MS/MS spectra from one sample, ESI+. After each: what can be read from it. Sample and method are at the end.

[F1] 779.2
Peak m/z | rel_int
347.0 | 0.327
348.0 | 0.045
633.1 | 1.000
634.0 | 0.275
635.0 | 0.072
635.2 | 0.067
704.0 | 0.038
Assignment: Ion formula C33H40NaO20+; adduct and structure open. Another ion of the same compound would help confirm this. Observed at 1733 s. Collision energy 35.

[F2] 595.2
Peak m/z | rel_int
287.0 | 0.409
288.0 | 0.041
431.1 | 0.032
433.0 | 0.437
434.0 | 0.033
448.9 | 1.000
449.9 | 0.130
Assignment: Ion formula probably C27H31O15+. This spectrum alone may not be enough to confirm it. Observed at 1862 s. Collision energy 35.

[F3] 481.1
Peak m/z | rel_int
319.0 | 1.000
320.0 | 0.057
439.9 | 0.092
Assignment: Ion formula probably C21H21O13+. A better scan would help confirm this. Observed at 1838 s. Collision energy 35.

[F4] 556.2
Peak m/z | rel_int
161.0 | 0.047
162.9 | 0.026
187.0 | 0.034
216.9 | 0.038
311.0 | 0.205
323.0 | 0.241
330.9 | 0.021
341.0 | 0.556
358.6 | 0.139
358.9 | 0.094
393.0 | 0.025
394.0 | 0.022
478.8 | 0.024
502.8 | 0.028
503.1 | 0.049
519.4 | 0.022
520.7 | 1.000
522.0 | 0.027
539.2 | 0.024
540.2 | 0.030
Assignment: Ion formula probably C26H38NO12+. This spectrum alone may not be enough to confirm it. Observed at 1757 s. Collision energy 35.

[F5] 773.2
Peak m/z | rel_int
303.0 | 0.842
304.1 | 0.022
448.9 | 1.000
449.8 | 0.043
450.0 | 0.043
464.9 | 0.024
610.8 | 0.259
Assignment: Ion formula C33H41O21+; adduct and structure open. A better scan would help confirm this. Observed at 1669 s. Collision energy 35.

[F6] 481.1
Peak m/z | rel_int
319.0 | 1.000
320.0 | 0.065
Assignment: Ion formula probably C21H21O13+. A better scan would help confirm this. Observed at 1850 s. Collision energy 35.

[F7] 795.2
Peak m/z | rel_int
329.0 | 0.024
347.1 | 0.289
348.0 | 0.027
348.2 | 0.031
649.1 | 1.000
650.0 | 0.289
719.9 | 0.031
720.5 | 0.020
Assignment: Ion formula C33H40NaO21+; adduct and structure open. Another ion of the same compound would help confirm this. Observed at 1671 s. Collision energy 35.

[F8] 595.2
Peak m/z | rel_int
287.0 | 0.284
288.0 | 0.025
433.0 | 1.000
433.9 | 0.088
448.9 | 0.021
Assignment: Ion formula probably C27H31O15+. This spectrum alone may not be enough to confirm it. Observed at 1747 s. Collision energy 35.

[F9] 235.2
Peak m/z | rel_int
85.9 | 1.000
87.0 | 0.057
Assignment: Ion formula probably C14H23N2O+. This spectrum alone may not be enough to confirm it. Observed at 1546 s. Collision energy 35.

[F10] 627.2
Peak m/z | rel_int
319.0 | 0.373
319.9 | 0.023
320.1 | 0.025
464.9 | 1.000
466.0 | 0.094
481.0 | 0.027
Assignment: Ion formula probably C27H31O17+. This spectrum alone may not be enough to confirm it. Observed at 1779 s. Collision energy 35.

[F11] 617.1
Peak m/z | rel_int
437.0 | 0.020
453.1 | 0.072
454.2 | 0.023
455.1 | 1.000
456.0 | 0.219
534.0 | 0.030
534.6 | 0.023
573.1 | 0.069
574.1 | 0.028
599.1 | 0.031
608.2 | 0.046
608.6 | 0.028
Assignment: Ion formula probably C27H30NaO15+. This spectrum alone may not be enough to confirm it. Observed at 1632 s. Collision energy 35.

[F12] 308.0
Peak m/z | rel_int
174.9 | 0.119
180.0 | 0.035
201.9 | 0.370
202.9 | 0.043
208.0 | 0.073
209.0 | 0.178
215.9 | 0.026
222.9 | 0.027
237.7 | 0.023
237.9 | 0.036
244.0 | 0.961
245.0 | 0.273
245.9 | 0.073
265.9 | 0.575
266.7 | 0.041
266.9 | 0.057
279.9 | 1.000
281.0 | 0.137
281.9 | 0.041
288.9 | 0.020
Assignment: Ion formula probably C13H8Cl2N3O2+. May be an in-source fragment. Observed at 1823 s. Collision energy 35.

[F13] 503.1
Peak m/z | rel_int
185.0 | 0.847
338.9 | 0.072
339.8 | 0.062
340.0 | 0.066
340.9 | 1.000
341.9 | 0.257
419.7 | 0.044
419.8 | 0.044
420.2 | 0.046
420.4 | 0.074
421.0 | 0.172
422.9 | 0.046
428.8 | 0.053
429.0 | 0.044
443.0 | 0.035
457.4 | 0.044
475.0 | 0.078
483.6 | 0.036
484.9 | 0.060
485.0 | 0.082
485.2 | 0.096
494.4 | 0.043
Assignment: Ion formula probably C21H20NaO13+. Another ion of the same compound would help confirm this. Observed at 1863 s. Collision energy 35.

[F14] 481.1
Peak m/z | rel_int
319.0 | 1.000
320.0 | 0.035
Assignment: Ion formula probably C21H21O13+. A better scan would help confirm this. Observed at 1890 s. Collision energy 35.

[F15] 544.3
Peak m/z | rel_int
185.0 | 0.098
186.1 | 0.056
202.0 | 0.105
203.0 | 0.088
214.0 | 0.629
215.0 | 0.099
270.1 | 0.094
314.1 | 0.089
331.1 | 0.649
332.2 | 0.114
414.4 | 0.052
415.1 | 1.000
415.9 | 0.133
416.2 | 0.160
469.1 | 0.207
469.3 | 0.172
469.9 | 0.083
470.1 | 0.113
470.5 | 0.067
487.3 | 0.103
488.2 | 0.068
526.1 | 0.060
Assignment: Ion formula probably C24H42N5O9+. This spectrum alone may not be enough to confirm it. Observed at 1755 s. Collision energy 35.

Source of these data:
Source given for the study: Lotus japonicus
Mass spectrometer: LTQ-FT (Thermo Fisher Scientific)
Sample metadata: tissue: stem; organism: Lotus japonicus; ecotype: MG-20
Study: Metabolic profiling of flavonoids in Lotus japonicus
Repository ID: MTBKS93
